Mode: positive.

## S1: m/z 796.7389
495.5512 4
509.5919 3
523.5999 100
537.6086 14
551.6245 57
Tentative composition C49H98NO6+. A better scan would help confirm this. tR 70.5 min.

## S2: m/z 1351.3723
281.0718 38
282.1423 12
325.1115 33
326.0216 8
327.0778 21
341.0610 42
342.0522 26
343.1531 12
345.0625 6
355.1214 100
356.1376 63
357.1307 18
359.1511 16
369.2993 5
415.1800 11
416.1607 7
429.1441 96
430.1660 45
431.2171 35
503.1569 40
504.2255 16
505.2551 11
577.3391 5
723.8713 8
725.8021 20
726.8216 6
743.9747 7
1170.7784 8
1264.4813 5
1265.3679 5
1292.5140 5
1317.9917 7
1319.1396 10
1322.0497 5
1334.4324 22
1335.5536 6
Reads as siloxane background ion. A better scan would help confirm this. Estimated probability 0.93. tR 70.6 min.

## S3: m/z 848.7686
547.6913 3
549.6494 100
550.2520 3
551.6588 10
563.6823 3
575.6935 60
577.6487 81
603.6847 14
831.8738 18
Composition C53H102NO6+; not identified further. A better scan would help confirm this. tR 70.6 min.

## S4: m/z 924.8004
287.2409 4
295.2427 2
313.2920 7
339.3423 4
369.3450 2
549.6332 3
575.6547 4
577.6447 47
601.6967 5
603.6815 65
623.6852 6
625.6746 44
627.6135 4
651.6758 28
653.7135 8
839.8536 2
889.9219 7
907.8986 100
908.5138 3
Tentative composition C59H106NO6+. tR 70.6 min.

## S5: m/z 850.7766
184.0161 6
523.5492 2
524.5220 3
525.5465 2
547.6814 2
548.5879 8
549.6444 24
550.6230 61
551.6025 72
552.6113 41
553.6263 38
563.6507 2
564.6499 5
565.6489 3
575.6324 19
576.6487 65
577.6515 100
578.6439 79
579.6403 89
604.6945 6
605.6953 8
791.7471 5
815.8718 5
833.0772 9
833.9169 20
Tentative composition C53H102NO6+. What was isolated is the M+2 isotope of that ion. tR 70.8 min.

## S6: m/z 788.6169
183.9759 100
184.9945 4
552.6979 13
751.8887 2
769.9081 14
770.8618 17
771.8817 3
Tentative composition C44H87NO8P+. A better scan would help confirm this. Estimated probability 0.70. tR 70.8 min.

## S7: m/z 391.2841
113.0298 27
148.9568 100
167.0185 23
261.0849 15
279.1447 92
Tentative composition C24H39O4+. A better scan would help confirm this. Much of the strong signal is not assigned to this ion. tR 71.0 min.

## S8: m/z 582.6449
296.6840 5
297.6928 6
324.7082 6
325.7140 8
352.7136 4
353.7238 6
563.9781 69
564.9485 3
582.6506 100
Reads as inorganic or metal-containing ion. Estimated probability 0.65. tR 71.1 min.

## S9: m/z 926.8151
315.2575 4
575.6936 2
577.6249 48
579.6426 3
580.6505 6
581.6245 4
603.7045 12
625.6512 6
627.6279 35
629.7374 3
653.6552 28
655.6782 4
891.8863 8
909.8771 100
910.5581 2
Tentative composition C59H108NO6+. tR 71.1 min.

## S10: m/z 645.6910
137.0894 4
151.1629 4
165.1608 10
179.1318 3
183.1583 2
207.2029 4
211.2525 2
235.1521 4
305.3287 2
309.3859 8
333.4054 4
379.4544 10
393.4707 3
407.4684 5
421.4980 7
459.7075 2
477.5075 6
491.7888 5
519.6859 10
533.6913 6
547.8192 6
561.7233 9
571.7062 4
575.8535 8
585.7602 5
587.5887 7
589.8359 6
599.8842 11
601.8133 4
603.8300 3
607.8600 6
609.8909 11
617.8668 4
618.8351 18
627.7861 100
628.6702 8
Reads as inorganic or metal-containing ion. Estimated probability 0.65. tR 71.2 min.

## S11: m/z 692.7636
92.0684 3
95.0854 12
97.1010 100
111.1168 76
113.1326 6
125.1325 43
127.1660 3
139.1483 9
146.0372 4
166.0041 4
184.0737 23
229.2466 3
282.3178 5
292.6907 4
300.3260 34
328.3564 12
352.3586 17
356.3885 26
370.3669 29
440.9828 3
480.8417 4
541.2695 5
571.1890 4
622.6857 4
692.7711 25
Tentative formulas, best first: C47H98NO+ (69% of fragment height). Under C47H98NO+: assigned ions: 622.6857 C42H88NO+, 356.3885 C23H50NO+, 328.3564 C21H46NO+, 300.3260 C19H42NO+, 139.1483 C10H19+, 125.1325 C9H17+, 113.1326 C8H17+, 111.1168 C8H15+, 97.1010 C7H13+, 95.0854 C7H11+. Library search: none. tR 71.3 min.

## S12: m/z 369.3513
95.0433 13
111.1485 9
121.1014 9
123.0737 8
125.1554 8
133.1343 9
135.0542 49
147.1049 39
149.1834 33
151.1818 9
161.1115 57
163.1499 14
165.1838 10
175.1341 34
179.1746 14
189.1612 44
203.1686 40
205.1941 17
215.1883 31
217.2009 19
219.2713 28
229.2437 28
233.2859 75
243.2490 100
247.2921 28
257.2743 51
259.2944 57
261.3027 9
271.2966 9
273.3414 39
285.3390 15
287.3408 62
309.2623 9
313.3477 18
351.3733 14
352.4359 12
Composition C27H45+; not identified further. A better scan would help confirm this. Much of the strong signal is not assigned to this ion. tR 71.4 min.

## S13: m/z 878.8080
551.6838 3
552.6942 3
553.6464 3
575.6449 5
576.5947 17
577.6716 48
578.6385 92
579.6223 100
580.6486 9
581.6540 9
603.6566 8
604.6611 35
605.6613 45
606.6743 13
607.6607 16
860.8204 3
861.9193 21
Tentative composition C55H106NO6+. What was isolated is the M+2 isotope of that ion. tR 71.5 min.

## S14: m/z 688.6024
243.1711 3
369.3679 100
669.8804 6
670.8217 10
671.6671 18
Tentative composition C47H78NO2+. A better scan would help confirm this. Much of the strong signal is not assigned to this ion. tR 71.5 min.

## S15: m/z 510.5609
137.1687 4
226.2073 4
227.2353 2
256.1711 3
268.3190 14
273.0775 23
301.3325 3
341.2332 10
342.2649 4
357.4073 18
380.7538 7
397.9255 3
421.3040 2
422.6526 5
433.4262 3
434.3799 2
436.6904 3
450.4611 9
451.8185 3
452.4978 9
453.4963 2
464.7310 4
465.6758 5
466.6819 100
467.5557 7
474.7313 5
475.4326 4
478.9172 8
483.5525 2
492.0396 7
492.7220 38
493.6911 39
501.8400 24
Composition C34H72NO+; not identified further. A better scan would help confirm this. tR 71.5 min.

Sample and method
Species: Homo sapiens
MS platform: LTQ Orbitrap Velos
Preparation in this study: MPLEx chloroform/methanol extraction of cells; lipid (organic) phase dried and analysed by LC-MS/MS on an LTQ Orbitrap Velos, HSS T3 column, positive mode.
Sample: method: lipidomics LC-MS/MS, positive mode, HSS T3, LTQ Orbitrap Velos; time: 0 h; treatment: mock infection (no virus); material: primary lung fibroblasts
Dataset: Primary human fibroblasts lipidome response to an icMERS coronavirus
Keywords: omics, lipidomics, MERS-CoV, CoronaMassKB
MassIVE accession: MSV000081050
